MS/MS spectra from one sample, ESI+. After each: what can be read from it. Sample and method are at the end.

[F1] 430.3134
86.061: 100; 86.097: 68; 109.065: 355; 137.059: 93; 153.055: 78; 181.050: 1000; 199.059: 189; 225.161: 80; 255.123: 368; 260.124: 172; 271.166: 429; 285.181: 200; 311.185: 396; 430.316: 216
Low-mass fragments fit 109.065 C7H9O+, 86.097 C5H12N+, 86.061 C4H8NO+. RT = 418 s

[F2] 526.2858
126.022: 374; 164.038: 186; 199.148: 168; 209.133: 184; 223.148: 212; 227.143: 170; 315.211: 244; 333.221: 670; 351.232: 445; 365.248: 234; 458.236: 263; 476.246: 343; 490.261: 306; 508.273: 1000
Ranked ion formulas (unconfirmed): C27H44NO7S+ 0.34. RT = 385 s

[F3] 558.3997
163.075: 296 "C10H11O2+"; 179.070: 245 "C10H11O3+"; 181.050: 499 "C9H9O4+"; 181.087: 177 "C10H13O3+"; 207.065: 360 "C11H11O4+"; 209.082: 308 "C11H13O4+"; 214.986: 296; 229.001: 640; 235.061: 203 "C12H11O5+"; 253.071: 1000 "C12H13O6+"; 263.128: 366 "C15H19O4+"; 309.133: 506; 439.270: 379; 517.393: 897
[M+NH4]+ of C30H52O8; a weak lead is tetrapentyl cyclohexane-1,2,4,5-tetracarboxylate, CCCCCOC(=O)C1CC(C(=O)OCCCCC)C(C(=O)OCCCCC)CC1C(=O)OCCCCC or something close to it. Likely class: Carboxylic acids and derivatives. A better scan would help confirm this. Confidence 0.50. RT = 433 s

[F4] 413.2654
260.192: 56; 301.141: 130 "C16H22NaO4+"; 413.267: 1000 "precursor"
[M+Na]+ of C24H38O4; a weak lead is Diisooctyl phthalate, CC(C)CCCCCOC(=O)c1ccccc1C(=O)OCCCCCC(C)C or something close to it. A better scan would help confirm this. Confidence 0.64. RT = 454 s.
Ranked candidates for C24H38O4 [M+Na]+: Dioctyl Phthalate, CCCCCCCCOC(=O)c1ccccc1C(=O)OCCCCCCCC: 0.30 | Diisooctyl phthalate, CC(C)CCCCCOC(=O)c1ccccc1C(=O)OCCCCCC(C)C: 0.06 | CCCCCCC(C)OC(=O)c1ccccc1C(=O)OC(C)CCCCCC: 0.06 | not listed: 0.58

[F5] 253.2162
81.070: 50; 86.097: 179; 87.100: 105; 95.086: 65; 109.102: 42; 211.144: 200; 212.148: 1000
Low-mass fragments fit 95.086 C7H11+, 81.070 C6H9+. RT = 399 s

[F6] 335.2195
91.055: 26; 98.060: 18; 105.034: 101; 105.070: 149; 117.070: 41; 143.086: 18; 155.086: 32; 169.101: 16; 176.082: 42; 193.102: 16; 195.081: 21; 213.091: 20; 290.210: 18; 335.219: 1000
Low-mass fragments fit 117.070 C9H9+, 105.070 C8H9+, 91.055 C7H7+. Commonly read as 91.055 (benzyl or tropylium), though other structures fit. RT = 388 s

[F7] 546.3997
85.102: 214 "C6H13+"; 87.045: 99 "C4H7O2+"; 89.060: 1000; 121.065: 387 "C8H9O+"; 133.086: 742; 147.080: 119 "C10H11O+"; 165.091: 257 "C10H13O2+"; 177.112: 220; 209.117: 138 "C12H17O3+"; 247.206: 292 "C17H27O+"; 291.232: 383 "C19H31O2+"; 335.258: 93; 403.233: 235 "C20H35O8+"; 529.374: 242 "C29H53O8+"
[M+NH4]+ of C29H52O8; a weak lead is CCCCCCCCCc1ccc(OCCOCCOCCOCCOCCOCCOCCO)cc1 or something close to it. Likely class: Benzene and substituted derivatives. Confidence 0.52. RT = 404 s.
Ranked candidates for C29H52O8 [M+NH4]+: CCCCCCCCCc1ccc(OCCOCCOCCOCCOCCOCCOCCO)cc1: 0.22 | CCCCCCC(C)(C)c1ccc(OCCOCCOCCOCCOCCOCCOCCO)cc1: 0.18 | not listed: 0.60

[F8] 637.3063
83.050: 92 "C5H7O+"; 147.117: 128 "C11H15+"; 239.048: 53 "C11H12O4P+"; 337.024: 488 "C11H15O8P2+"; 393.086: 215 "C15H23O8P2+"; 469.118: 149 "C21H27O8P2+"; 517.391: 43; 525.181: 472 "C25H35O8P2+"; 581.243: 1000 "C29H43O8P2+"; 637.301: 283 "precursor"
Tentatively CC(C)(C)c1ccc(OP2(=O)OCC3(CO2)COP(=O)(Oc2ccc(C(C)(C)C)cc2C(C)(C)C)OC3)c(C(C)(C)C)c1 (C33H50O8P2, [M+H]+). Likely class: Organic phosphoric acids and derivatives. Confidence 0.65. RT = 419 s.
Ranked candidates for C33H50O8P2 [M+H]+: CC(C)(C)c1ccc(OP2(=O)OCC3(CO2)COP(=O)(Oc2ccc(C(C)(C)C)cc2C(C)(C)C)OC3)c(C(C)(C)C)c1: 0.65 | not listed: 0.35

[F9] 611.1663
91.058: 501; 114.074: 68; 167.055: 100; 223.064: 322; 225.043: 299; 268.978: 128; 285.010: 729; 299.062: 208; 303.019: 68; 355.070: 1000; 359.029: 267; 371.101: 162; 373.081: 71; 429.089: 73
Likely siloxane background ion. Confidence 0.95. RT = 443 s

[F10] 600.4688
85.102: 216 "C6H13+"; 89.060: 1000 "C4H9O2+"; 97.102: 42 "C7H13+"; 99.045: 68 "C5H7O2+"; 117.092: 46 "C6H13O2+"; 120.836: 43; 133.086: 574 "C6H13O3+"; 142.827: 41; 143.071: 70 "C7H11O3+"; 177.112: 154 "C8H17O4+"; 415.251: 47; 583.439: 124 "C30H63O10+"
Likely Polidocanol, CCCCCCCCCCCCOCCOCCOCCOCCOCCOCCOCCOCCOCCO or a close isomer (C30H62O10, [M+NH4]+). Likely class: Organooxygen compounds. Confidence 0.84. RT = 410 s.
Ranked candidates for C30H62O10 [M+NH4]+: Polidocanol, CCCCCCCCCCCCOCCOCCOCCOCCOCCOCCOCCOCCOCCO: 0.84 | not listed: 0.16

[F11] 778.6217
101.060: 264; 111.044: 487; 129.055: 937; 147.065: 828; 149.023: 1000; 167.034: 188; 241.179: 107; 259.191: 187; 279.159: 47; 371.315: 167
Low-mass fragments fit 111.044 C6H7O2+, 101.060 C5H9O2+. RT = 460 s

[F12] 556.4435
85.102: 180 "C6H13+"; 87.045: 60 "C4H7O2+"; 89.060: 1000 "C4H9O2+"; 99.045: 61 "C5H7O2+"; 133.086: 583 "C6H13O3+"; 177.113: 181 "C8H17O4+"; 221.138: 48 "C10H21O5+"; 257.247: 74 "C16H33O2+"; 301.273: 51 "C18H37O3+"; 371.227: 59 "C16H35O9+"; 539.417: 135 "C28H59O9+"
[M+NH4]+ of C28H58O9; a weak lead is Octaethylene glycol monododecyl ether, CCCCCCCCCCCCOCCOCCOCCOCCOCCOCCOCCOCCO or something close to it. Likely class: Organooxygen compounds. Confidence 0.58. RT = 411 s.
Ranked candidates for C28H58O9 [M+NH4]+: Octaethylene glycol monododecyl ether, CCCCCCCCCCCCOCCOCCOCCOCCOCCOCCOCCOCCO: 0.58 | not listed: 0.42

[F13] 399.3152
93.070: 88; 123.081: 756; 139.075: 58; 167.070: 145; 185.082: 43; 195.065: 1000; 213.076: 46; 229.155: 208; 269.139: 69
Low-mass fragments fit 123.081 C8H11O+, 93.070 C7H9+. RT = 422 s

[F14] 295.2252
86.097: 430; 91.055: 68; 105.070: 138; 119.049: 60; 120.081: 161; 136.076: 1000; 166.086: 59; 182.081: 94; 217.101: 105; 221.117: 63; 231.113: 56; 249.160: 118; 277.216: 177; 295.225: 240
Mass differences fit H2O to 277.216. Low-mass fragments fit 105.070 C8H9+, 91.055 C7H7+, 86.097 C5H12N+. Commonly read as 86.097 (leucine or isoleucine immonium), though other structures fit. RT = 389 s

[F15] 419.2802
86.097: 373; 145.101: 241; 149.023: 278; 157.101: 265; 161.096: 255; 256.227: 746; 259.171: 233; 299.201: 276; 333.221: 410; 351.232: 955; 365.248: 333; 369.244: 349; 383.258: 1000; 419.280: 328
Mass differences fit 2 H2O to 383.258, 3 H2O to 365.248. Low-mass fragments fit 157.101 C12H13+, 145.101 C11H13+, 86.097 C5H12N+. Commonly read as 86.097 (leucine or isoleucine immonium), though other structures fit. RT = 370 s

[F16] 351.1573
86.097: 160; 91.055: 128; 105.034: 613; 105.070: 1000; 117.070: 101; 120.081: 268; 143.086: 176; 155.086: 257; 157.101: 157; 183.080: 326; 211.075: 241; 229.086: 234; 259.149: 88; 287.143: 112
Mass differences fit CH2O2 + H2O to 287.143. Low-mass fragments fit 157.101 C12H13+, 155.086 C12H11+, 143.086 C11H11+, 120.081 C8H10N+, 117.070 C9H9+, 105.070 C8H9+, 91.055 C7H7+, 86.097 C5H12N+. Commonly read as 120.081 (phenylalanine immonium), 86.097 (leucine or isoleucine immonium), though other structures fit. Ranked ion formulas (unconfirmed): C14H27N2O6S+ 0.33. RT = 378 s

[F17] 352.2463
81.019: 1000 "CH5O4+"; 94.027: 335 "C3H5NNaO+"; 108.043: 78 "C4H7NNaO+"; 122.058: 49 "C5H9NNaO+"; 136.074: 125 "C6H11NNaO+"; 150.089: 280 "C7H13NNaO+"; 152.108: 71; 164.105: 48 "C8H15NNaO+"; 165.112: 250 "C7H17O4+"; 180.100: 230 "C8H15NNaO2+"; 192.100: 45 "C9H15NNaO2+"; 194.115: 911 "C9H17NNaO2+"; 210.110: 106 "C9H17NNaO3+"; 311.198: 57
C18H35NNaO4+; most likely C18H35NO4 as [M+Na]+. No structure assigned. Confidence 0.77. RT = 408 s.
Ranked candidates for C18H35NO4 [M+Na]+: CCCCCCCCC1OOC(CCCCCCCC(N)=O)O1 (in silico): 0.19 | not listed: 0.81

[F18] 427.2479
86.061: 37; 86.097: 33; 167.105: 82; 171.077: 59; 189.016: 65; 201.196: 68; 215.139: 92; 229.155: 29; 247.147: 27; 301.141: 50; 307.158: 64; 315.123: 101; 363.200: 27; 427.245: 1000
Low-mass fragments fit 86.097 C5H12N+, 86.061 C4H8NO+. Commonly read as 86.097 (leucine or isoleucine immonium), though other structures fit. RT = 418 s

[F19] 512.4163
85.102: 179 "C6H13+"; 89.060: 1000 "C4H9O2+"; 97.102: 47 "C7H13+"; 111.117: 41 "C8H15+"; 117.091: 70 "C6H13O2+"; 133.086: 564 "C6H13O3+"; 143.070: 52 "C7H11O3+"; 177.112: 143 "C8H17O4+"; 257.248: 81 "C16H33O2+"; 301.273: 48; 327.202: 80 "C14H31O8+"; 495.387: 122 "C26H55O8+"
Likely Dodecylheptaglycol, CCCCCCCCCCCCOCCOCCOCCOCCOCCOCCOCCO or a close isomer (C26H54O8, [M+NH4]+). Likely class: Organooxygen compounds. Confidence 0.70. RT = 412 s.
Ranked candidates for C26H54O8 [M+NH4]+: Dodecylheptaglycol, CCCCCCCCCCCCOCCOCCOCCOCCOCCOCCOCCO: 0.70 | not listed: 0.30

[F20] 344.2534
86.097: 1000 "C5H12N+"; 185.165: 174 "C10H21N2O+"; 199.181: 463 "C11H23N2O+"; 213.160: 78 "C11H21N2O2+"; 227.175: 178 "C12H23N2O2+"; 231.170: 71 "C11H23N2O3+"
[M+H]+ of C17H33N3O4; a weak lead is Val-Leu-Ile, CCC(C)C(NC(=O)C(CC(C)C)NC(=O)C(N)C(C)C)C(=O)O or something close to it. Likely class: Polypeptides. Confidence 0.51. RT = 412 s

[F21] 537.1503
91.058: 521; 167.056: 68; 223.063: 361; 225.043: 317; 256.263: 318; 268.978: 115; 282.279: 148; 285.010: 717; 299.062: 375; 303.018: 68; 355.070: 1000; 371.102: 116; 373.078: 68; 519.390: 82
Likely siloxane background ion. Confidence 0.95. RT = 427 s

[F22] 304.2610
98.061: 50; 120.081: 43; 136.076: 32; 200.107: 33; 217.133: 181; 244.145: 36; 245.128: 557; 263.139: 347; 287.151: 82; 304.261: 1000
Composition C18H35NNaO+; not identified further. This ion alone may not settle the call. RT = 425 s

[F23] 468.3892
85.102: 159 "C6H13+"; 87.045: 48 "C4H7O2+"; 89.060: 1000; 133.086: 459; 177.112: 155; 257.247: 72 "C16H33O2+"; 283.175: 185 "C12H27O7+"; 451.364: 211 "C24H51O7+"
C24H54NO7+; most likely C24H50O7 as [M+NH4]+. No structure assigned. Likely class: Organooxygen compounds. Confidence 0.82. RT = 412 s.
Ranked candidates for C24H50O7 [M+NH4]+: Hexaethylene glycol monododecyl ether, CCCCCCCCCCCCOCCOCCOCCOCCOCCOCCO: 0.38 | CCCCCCCCCCC(C)OCCOCCOCCOCCOCCOCCO (in silico): 0.05 | not listed: 0.57

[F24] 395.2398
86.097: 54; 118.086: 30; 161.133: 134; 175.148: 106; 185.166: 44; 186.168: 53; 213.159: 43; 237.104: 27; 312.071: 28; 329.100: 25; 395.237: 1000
Low-mass fragments fit 161.133 C12H17+, 118.086 C5H12NO2+, 86.097 C5H12N+. Commonly read as 86.097 (leucine or isoleucine immonium), though other structures fit. Ranked ion formulas (unconfirmed): C17H35N2O8+ 0.10. RT = 415 s

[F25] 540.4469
85.102: 180 "C6H13+"; 89.060: 1000; 97.102: 85 "C7H13+"; 99.118: 47 "C7H15+"; 133.086: 627; 177.113: 204; 221.138: 56; 285.279: 55 "C18H37O2+"; 307.910: 43; 327.201: 123 "C14H31O8+"; 523.421: 174 "C28H59O8+"
[M+NH4]+ of C28H58O8; a weak lead is CCCCCCCCCCCCCCOCCOCCOCCOCCOCCOCCOCCO or something close to it. Likely class: Organooxygen compounds. Confidence 0.58. RT = 430 s.
Ranked candidates for C28H58O8 [M+NH4]+: CCCCCCCCCCCCCCOCCOCCOCCOCCOCCOCCOCCO: 0.58 | not listed: 0.42

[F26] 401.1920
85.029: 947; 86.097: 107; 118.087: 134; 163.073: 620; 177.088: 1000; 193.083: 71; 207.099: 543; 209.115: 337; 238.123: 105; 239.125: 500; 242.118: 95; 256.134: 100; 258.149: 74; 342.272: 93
Low-mass fragments fit 118.087 C5H12NO2+, 86.097 C5H12N+, 85.029 C4H5O2+. RT = 369 s

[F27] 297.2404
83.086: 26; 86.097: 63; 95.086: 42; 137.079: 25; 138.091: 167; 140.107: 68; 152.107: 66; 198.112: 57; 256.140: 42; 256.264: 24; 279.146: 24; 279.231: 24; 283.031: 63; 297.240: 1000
Low-mass fragments fit 95.086 C7H11+, 86.097 C5H12N+, 83.086 C6H11+. Commonly read as 86.097 (leucine or isoleucine immonium), though other structures fit. RT = 414 s

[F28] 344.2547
86.097: 1000 "C5H12N+"; 185.165: 185 "C10H21N2O+"; 199.181: 516 "C11H23N2O+"; 213.160: 86 "C11H21N2O2+"; 227.175: 201 "C12H23N2O2+"; 231.171: 81 "C11H23N2O3+"
[M+H]+ of C17H33N3O4; a weak lead is Val-Leu-Ile, CCC(C)C(NC(=O)C(CC(C)C)NC(=O)C(N)C(C)C)C(=O)O or something close to it. Likely class: Polypeptides. Confidence 0.51. RT = 451 s

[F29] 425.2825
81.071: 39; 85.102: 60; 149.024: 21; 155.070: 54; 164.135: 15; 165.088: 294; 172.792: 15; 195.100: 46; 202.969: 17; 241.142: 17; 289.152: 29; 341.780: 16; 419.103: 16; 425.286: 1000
Low-mass fragments fit 85.102 C6H13+, 81.071 C6H9+. RT = 424 s

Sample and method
Instrument: Q Exactive
Run type: medium control
Medium: iron-free medium
Extract: PPL SPE, acidified to pH 2
Dataset: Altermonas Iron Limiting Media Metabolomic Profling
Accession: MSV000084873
